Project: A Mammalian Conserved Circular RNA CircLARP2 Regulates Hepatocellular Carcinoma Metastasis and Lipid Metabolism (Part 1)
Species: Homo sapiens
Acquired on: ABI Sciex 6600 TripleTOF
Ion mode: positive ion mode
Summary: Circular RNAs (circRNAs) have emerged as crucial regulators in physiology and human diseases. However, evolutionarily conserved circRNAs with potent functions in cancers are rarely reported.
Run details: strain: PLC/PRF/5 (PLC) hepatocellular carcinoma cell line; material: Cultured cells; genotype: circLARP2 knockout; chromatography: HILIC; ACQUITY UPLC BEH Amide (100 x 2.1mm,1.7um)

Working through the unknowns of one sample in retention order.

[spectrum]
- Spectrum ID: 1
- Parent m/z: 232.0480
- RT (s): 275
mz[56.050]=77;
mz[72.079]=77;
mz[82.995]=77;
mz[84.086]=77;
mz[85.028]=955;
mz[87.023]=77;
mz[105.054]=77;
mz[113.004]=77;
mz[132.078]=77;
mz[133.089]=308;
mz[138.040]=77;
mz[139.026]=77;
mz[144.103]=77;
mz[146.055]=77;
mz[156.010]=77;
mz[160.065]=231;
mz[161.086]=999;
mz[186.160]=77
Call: Fragments with one fitting formula: 105.054 C4H9O3+, 56.050 C3H6N+. Formula: undetermined. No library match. The spectrum may be mixed.

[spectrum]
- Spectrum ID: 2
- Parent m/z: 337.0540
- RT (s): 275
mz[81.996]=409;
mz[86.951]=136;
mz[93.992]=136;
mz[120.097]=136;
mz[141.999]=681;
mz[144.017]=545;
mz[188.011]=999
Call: Candidate ion formulas, none certain: C9H14N4O8P+ (score 0.16, explains 83%). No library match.

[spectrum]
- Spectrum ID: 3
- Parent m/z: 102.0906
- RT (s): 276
mz[43.040]=41;
mz[44.980]=82;
mz[46.996]=337;
mz[56.051]=82;
mz[58.066]=999 = C3H8N+;
mz[58.996]=41;
mz[59.072]=164;
mz[59.083]=41;
mz[72.046]=41;
mz[74.004]=82;
mz[74.011]=205;
mz[86.064]=41
Call: Tentative composition C5H12NO+. Another ion of the same compound would help confirm this. (p = 0.83)

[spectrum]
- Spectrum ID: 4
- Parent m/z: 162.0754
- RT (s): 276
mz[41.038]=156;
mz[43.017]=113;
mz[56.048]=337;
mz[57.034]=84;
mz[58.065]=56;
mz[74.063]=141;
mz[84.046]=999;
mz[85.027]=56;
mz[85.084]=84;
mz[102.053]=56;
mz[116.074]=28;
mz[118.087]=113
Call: The ion is C6H12NO4+. Another ion of the same compound would help confirm this. Much of the strong signal is not assigned to this ion.

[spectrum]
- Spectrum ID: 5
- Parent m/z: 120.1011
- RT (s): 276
mz[43.019]=101 = C2H3O+;
mz[44.052]=35;
mz[45.063]=26;
mz[58.068]=999;
mz[59.074]=517;
mz[60.083]=54;
mz[74.097]=26;
mz[77.038]=35;
mz[102.093]=887 = C5H12NO+;
mz[103.059]=26
Call: The ion is C5H14NO2+. This scan alone may not settle the call. (p = 0.97).
Possible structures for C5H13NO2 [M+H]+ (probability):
1-hydroxy-2-(trimethylazaniumyl)ethanolate, C[N+](C)(C)CC([O-])O: 0.17
other: 0.83

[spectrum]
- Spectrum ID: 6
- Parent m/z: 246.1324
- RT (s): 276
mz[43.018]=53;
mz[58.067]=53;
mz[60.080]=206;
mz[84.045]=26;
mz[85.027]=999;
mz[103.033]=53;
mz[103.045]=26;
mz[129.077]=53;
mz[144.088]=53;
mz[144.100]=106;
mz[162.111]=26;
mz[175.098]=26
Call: Fragments with one fitting formula: 60.080 C3H10N+, 43.018 C2H3O+. Formula: undetermined. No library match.

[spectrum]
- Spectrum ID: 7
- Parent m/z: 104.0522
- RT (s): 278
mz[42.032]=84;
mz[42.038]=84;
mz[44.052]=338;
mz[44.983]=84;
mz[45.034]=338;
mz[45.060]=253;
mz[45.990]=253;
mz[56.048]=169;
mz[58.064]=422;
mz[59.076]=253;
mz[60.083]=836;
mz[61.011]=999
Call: The ion is C4H10NS+. This scan alone may not settle the call. Much of the strong signal is not assigned to this ion.

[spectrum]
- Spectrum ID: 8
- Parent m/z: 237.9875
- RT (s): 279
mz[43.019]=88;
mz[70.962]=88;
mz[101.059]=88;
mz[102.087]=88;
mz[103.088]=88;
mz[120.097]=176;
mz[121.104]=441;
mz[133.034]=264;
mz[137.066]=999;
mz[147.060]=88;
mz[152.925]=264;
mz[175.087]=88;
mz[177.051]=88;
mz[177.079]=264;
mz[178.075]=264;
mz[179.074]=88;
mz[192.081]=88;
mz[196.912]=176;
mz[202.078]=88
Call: Likely inorganic or metal-containing ion. This scan alone may not settle the call. (p = 0.78)

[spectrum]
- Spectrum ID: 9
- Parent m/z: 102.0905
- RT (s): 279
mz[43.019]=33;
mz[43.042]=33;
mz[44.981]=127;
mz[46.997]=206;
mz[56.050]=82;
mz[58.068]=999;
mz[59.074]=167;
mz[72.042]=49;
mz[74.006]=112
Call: Tentative composition C5H12NO+. Another ion of the same compound would help confirm this. Much of the strong signal is not assigned to this ion.

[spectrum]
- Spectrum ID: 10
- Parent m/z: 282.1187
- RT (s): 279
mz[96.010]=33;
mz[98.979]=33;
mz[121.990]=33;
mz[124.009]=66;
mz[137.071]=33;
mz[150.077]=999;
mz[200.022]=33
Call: Tentative composition C11H16N5O4+. (p = 0.71)

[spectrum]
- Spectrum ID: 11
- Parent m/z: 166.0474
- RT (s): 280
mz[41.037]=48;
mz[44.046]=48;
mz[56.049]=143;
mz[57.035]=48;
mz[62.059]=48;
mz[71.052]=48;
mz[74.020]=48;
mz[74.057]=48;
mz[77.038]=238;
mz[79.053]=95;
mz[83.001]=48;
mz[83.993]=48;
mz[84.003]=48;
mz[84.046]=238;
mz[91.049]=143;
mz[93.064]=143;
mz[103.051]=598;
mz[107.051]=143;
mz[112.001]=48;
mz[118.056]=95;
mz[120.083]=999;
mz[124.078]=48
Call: The ion is C6H9NNaO3+. Another ion of the same compound would help confirm this. Much of the strong signal is not assigned to this ion.

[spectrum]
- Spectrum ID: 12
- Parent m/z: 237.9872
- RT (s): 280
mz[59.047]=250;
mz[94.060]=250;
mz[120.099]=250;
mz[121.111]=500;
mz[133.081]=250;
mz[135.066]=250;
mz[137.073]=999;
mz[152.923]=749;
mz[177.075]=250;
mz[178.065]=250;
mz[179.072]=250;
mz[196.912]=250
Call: Likely inorganic or metal-containing ion. This scan alone may not settle the call. (p = 0.78)

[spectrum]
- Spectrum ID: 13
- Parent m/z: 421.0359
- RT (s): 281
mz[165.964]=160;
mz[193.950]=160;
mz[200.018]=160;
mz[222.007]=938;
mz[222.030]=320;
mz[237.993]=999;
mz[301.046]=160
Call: Candidate ion formulas, none certain: C14H17N2O9S2+ (score 0.32, explains 100%). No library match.

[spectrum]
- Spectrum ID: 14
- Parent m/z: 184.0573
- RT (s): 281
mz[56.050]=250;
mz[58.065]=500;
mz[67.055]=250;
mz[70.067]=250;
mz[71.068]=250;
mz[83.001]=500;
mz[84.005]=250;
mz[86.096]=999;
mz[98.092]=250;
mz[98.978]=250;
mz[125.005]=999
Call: Tentative composition C6H11NNaO4+. Another ion of the same compound would help confirm this. Much of the strong signal is not assigned to this ion.

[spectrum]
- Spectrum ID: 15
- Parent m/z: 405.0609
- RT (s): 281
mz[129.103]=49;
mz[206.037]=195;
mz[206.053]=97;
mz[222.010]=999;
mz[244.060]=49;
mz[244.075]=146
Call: Candidate ion formulas, none certain: C14H17N2O10S+ (score 0.13, explains 100%). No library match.

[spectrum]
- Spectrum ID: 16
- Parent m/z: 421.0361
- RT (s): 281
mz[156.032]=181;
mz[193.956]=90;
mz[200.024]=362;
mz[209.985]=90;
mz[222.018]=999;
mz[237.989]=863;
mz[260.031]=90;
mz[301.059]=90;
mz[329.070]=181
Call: Candidate ion formulas, none certain: C14H17N2O9S2+ (score 0.28, explains 100%). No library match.
